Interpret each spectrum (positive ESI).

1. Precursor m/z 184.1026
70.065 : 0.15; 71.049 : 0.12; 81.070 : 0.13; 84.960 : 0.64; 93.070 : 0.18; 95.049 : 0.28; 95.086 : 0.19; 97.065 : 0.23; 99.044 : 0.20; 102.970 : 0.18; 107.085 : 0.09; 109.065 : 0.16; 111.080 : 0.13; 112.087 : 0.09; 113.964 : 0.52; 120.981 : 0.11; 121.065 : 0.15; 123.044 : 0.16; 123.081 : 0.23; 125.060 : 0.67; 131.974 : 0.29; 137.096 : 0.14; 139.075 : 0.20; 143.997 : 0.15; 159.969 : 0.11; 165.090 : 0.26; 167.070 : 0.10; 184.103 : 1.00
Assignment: Small ions: 107.085 C8H11+. tR 0.9 min.

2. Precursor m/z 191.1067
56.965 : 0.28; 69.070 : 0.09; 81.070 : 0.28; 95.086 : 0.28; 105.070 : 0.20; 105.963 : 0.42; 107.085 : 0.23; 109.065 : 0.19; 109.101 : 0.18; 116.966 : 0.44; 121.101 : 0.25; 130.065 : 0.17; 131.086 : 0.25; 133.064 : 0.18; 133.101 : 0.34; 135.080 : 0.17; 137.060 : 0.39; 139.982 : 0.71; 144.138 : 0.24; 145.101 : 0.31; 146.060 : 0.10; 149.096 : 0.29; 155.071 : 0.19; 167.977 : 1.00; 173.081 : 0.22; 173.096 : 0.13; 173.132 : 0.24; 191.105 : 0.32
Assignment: Composition C12H15O2+; not identified further. This scan alone may not settle the call. tR 0.8 min.

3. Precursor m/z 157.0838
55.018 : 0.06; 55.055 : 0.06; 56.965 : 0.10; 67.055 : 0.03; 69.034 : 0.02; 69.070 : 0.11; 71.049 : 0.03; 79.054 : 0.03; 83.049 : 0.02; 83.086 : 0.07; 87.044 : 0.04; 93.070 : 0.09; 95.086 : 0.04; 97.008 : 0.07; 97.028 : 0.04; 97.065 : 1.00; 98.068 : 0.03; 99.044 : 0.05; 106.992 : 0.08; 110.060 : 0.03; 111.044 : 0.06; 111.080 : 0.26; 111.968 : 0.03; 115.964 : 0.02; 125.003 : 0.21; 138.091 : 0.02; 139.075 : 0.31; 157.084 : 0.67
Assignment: Tentative composition C6H14NaO3+. This scan alone may not settle the call. tR 0.8 min.
Peak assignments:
55.018 = C3H3O+
55.055 = C4H7+
69.070 = C5H9+ loss of CH5NaO3
83.086 = C6H11+ loss of H3NaO3
97.065 = C6H9O+ loss of H5NaO2
157.084 = C6H14NaO3+ precursor

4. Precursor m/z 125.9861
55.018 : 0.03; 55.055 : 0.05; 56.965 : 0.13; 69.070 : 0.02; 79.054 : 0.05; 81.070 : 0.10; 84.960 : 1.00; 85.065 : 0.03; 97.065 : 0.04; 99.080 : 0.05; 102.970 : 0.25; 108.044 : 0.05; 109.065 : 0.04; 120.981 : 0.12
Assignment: Reads as calcium adduct ion (CaC3H4NO2+). tR 0.7 min.

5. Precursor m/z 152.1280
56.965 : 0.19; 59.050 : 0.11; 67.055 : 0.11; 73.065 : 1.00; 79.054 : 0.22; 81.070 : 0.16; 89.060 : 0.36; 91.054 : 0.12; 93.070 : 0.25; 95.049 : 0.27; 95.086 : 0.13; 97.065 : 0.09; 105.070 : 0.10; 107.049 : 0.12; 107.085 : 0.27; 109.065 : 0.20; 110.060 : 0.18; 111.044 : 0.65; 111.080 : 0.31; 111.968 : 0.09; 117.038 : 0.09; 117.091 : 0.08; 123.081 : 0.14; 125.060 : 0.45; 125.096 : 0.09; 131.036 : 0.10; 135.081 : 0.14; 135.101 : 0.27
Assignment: Tentatively 2-(2-Ethoxyethoxy)ethanol, CCOCCOCCO (C6H14O3, [M+NH4]+). Some main peaks are unassigned, so the spectrum may be mixed. tR 0.7 min.

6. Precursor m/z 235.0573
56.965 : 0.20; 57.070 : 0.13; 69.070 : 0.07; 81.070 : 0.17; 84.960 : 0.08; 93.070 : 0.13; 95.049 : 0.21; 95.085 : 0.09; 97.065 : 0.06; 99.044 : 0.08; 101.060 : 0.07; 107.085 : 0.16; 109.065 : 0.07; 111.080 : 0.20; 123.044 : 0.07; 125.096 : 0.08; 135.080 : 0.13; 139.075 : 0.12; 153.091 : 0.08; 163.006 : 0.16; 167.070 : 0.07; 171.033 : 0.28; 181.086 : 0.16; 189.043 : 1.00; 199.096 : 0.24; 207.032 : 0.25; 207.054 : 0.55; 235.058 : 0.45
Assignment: Tentative composition C10H12NaO5+. This scan alone may not settle the call. Some main peaks are unassigned, so the spectrum may be mixed. tR 0.9 min.

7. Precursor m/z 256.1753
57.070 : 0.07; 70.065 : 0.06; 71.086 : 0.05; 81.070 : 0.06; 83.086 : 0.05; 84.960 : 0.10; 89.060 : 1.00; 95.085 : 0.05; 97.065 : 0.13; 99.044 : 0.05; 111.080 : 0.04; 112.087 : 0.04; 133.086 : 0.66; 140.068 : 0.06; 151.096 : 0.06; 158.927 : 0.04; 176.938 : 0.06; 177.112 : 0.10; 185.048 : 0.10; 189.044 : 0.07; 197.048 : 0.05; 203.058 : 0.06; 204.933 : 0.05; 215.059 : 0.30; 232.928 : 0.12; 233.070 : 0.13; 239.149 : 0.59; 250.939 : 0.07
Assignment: Tentatively pentaethylene glycol, OCCOCCOCCOCCOCCO (C10H22O6, [M+NH4]+). tR 0.8 min.
Possible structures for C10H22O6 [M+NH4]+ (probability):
pentaethylene glycol, OCCOCCOCCOCCOCCO (0.53)
other (0.47)
Peak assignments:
57.070 = C4H9+
71.086 = C5H11+
81.070 = C6H9+
83.086 = C6H11+
89.060 = C4H9O2+
95.085 = C7H11+
97.065 = C6H9O+
99.044 = C5H7O2+
111.080 = C7H11O+
151.096 = C6H15O4+
177.112 = C8H17O4+ loss of C2H9NO2
239.149 = C10H23O6+ loss of NH3

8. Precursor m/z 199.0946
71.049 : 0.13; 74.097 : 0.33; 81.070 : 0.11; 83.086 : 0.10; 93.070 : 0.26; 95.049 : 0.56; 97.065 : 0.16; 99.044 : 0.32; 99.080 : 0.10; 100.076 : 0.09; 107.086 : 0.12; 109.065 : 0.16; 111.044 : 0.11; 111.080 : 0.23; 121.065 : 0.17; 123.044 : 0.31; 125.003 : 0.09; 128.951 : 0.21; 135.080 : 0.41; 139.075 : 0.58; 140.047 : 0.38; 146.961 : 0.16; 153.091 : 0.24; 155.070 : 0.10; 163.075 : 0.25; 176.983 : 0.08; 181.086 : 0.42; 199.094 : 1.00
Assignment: Small ions: 107.086 C8H11+, 93.070 C7H9+, 83.086 C6H11+. tR 0.7 min.

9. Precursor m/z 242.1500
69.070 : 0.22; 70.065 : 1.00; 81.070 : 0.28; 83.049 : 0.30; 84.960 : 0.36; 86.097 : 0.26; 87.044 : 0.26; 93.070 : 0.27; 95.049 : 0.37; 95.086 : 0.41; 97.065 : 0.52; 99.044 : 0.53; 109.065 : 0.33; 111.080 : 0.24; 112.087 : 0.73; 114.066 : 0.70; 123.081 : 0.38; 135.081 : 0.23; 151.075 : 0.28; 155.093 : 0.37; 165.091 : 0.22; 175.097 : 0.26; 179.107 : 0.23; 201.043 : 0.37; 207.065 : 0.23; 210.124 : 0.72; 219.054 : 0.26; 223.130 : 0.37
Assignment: Composition C11H20N3O3+; not identified further. This scan alone may not settle the call. tR 0.7 min.
Peak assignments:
69.070 = C5H9+
70.065 = C4H8N+
81.070 = C6H9+
83.049 = C5H7O+
86.097 = C5H12N+
87.044 = C4H7O2+
93.070 = C7H9+
95.049 = C6H7O+
95.086 = C7H11+
97.065 = C6H9O+
99.044 = C5H7O2+
109.065 = C7H9O+
111.080 = C7H11O+
112.087 = C5H10N3+
114.066 = C4H8N3O+
151.075 = C9H11O2+ loss of C2H9N3O
165.091 = C10H13O2+ loss of CH7N3O
210.124 = C10H16N3O2+ loss of CH4O

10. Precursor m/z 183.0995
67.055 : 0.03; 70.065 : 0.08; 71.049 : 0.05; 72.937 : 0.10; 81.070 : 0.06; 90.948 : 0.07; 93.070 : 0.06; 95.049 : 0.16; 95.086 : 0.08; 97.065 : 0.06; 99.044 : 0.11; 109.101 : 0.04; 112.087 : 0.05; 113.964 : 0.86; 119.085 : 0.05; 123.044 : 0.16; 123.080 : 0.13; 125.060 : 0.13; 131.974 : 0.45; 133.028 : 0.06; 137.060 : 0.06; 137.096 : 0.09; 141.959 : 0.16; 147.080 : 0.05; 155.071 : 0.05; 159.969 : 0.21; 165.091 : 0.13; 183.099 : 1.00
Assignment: Tentative composition C6H11N6O+. This scan alone may not settle the call. tR 0.8 min.

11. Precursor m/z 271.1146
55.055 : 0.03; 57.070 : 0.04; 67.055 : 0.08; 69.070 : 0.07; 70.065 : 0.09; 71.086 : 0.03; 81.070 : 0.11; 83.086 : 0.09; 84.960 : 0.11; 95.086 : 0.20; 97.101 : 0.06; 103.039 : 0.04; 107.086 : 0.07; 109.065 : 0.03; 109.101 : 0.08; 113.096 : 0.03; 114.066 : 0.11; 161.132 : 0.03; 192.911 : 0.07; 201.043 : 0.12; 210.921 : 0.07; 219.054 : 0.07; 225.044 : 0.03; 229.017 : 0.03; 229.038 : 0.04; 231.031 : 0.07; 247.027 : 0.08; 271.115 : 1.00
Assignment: Small ions: 109.101 C8H13+, 107.086 C8H11+, 103.039 C4H7O3+, 97.101 C7H13+, 95.086 C7H11+, 83.086 C6H11+, 81.070 C6H9+, 71.086 C5H11+, 70.065 C4H8N+, 69.070 C5H9+, 67.055 C5H7+, 57.070 C4H9+, 55.055 C4H7+. tR 0.7 min.

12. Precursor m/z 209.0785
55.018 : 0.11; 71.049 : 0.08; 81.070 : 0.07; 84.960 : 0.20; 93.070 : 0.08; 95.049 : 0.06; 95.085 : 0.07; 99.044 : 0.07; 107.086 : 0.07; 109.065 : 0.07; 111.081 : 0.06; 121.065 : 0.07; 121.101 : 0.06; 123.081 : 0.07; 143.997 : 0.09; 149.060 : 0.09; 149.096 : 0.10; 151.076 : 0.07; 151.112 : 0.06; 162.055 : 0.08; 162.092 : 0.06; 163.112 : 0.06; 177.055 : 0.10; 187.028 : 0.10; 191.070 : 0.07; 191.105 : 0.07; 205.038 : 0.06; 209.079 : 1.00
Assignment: Composition C9H14NaO4+; not identified further. Another ion of the same compound would help confirm this. tR 0.8 min.

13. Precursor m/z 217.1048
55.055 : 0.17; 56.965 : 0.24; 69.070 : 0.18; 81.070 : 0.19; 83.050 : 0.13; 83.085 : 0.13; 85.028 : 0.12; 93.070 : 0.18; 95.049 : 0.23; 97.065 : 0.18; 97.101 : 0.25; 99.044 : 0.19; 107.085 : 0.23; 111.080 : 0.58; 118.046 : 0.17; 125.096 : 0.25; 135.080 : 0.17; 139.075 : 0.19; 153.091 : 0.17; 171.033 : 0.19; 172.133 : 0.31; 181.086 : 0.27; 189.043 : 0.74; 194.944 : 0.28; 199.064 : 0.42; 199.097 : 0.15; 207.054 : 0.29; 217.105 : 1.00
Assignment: Small ions: 107.085 C8H11+, 93.070 C7H9+, 81.070 C6H9+, 55.055 C4H7+. tR 0.9 min.

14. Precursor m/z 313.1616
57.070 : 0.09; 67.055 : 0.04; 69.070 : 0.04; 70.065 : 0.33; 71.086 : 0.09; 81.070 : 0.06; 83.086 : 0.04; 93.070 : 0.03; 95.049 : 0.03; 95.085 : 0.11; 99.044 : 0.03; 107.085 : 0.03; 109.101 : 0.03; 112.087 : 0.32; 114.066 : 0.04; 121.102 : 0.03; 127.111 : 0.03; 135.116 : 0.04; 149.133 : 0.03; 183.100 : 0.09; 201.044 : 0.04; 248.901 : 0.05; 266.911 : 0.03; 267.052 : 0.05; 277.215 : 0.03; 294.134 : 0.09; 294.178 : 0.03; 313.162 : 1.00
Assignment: Small ions: 149.133 C11H17+, 135.116 C10H15+, 109.101 C8H13+, 107.085 C8H11+, 95.085 C7H11+, 93.070 C7H9+, 83.086 C6H11+, 81.070 C6H9+, 71.086 C5H11+, 70.065 C4H8N+, 69.070 C5H9+, 67.055 C5H7+, 57.070 C4H9+. tR 0.8 min.

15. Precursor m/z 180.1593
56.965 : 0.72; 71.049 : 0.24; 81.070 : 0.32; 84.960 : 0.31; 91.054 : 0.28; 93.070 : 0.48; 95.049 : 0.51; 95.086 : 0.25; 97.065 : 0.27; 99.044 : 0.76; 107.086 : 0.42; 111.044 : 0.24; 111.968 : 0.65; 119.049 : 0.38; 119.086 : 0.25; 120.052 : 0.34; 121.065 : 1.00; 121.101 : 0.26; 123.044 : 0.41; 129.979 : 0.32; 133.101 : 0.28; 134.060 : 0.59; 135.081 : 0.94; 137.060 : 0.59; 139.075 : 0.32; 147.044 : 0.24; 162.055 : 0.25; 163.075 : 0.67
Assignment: Tentative composition C8H22NO3+. Another ion of the same compound would help confirm this. Some main peaks are unassigned, so the spectrum may be mixed. tR 0.8 min.

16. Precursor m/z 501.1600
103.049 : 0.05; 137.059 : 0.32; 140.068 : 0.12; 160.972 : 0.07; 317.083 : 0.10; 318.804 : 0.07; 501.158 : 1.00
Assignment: Tentatively Kelampayoside A, COc1cc(OC2OC(COC3OCC(O)(CO)C3O)C(O)C(O)C2O)cc(OC)c1OC or a related isomer (C20H30O13, [M+Na]+). tR 0.7 min.
Possible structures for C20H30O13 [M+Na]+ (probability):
Kelampayoside A, COc1cc(OC2OC(COC3OCC(O)(CO)C3O)C(O)C(O)C2O)cc(OC)c1OC (0.14)
COc1cc(OC2OC(COC3OCC(O)C(O)C3O)C(O)C(O)C2O)cc(OC)c1OC (0.04)
other (0.82)
Peak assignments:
137.059 = C8H9O2+
160.972 = C4HO7+
317.083 = C11H18NaO9+
501.158 = C20H30NaO13+ precursor

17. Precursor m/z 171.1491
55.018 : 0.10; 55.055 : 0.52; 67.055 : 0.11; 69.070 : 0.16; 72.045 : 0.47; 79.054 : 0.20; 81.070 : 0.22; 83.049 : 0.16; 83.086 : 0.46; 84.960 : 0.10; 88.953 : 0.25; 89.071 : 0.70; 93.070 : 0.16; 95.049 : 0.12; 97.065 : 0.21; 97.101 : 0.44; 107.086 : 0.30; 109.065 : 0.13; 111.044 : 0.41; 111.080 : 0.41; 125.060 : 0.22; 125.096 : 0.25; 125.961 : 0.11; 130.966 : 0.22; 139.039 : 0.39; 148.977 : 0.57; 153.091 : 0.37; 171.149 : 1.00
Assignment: C9H19N2O+; most likely C9H18N2O as [M+H]+. No structure assigned. This scan alone may not settle the call. tR 0.8 min.
Possible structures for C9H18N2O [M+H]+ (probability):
3-Cyclohexyl-1,1-dimethylurea, CN(C)C(=O)NC1CCCCC1 (0.11)
other (0.89)
Peak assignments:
55.018 = C3H3O+
55.055 = C4H7+
67.055 = C5H7+
69.070 = C5H9+
72.045 = C3H6NO+ loss of C6H13N
79.054 = C6H7+ loss of C3H12N2O
81.070 = C6H9+ loss of C3H10N2O
83.049 = C5H7O+ loss of C4H12N2
83.086 = C6H11+ loss of C3H8N2O
89.071 = C3H9N2O+ loss of C6H10
93.070 = C7H9+ loss of C2H10N2O
97.065 = C6H9O+ loss of C3H10N2
97.101 = C7H13+ loss of C2H6N2O
107.086 = C8H11+ loss of CH8N2O
111.080 = C7H11O+ loss of C2H8N2
171.149 = C9H19N2O+ precursor

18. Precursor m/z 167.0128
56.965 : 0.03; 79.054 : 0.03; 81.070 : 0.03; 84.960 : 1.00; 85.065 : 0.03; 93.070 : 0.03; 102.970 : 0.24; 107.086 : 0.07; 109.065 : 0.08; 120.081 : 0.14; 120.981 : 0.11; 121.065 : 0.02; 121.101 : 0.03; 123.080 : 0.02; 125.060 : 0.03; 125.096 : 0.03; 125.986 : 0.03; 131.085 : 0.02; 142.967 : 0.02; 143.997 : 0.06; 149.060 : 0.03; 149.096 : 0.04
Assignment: Reads as inorganic or metal-containing ion. tR 0.7 min.

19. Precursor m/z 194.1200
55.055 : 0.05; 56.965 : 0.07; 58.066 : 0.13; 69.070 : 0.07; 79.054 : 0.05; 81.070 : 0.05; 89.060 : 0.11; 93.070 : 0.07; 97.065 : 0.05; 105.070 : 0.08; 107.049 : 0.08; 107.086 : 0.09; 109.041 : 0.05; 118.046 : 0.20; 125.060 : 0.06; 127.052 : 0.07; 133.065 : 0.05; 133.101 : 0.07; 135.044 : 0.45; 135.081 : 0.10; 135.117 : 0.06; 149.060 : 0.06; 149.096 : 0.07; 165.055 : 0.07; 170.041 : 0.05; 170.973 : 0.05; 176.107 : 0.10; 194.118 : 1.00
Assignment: Small ions: 89.060 C4H9O2+, 58.066 C3H8N+, 55.055 C4H7+. tR 0.9 min.

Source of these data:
Source: Homo sapiens
Mass spectrometer: Q Exactive
Preparation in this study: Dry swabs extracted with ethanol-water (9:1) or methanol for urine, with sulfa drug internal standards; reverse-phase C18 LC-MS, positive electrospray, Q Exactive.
Extract: ethanol-water (9:1)
Material: anal region
Clinical group: healthy
Method: C18 positive ESI, Q Exactive
Project: Amerindians UrbanizationGradient
MassIVE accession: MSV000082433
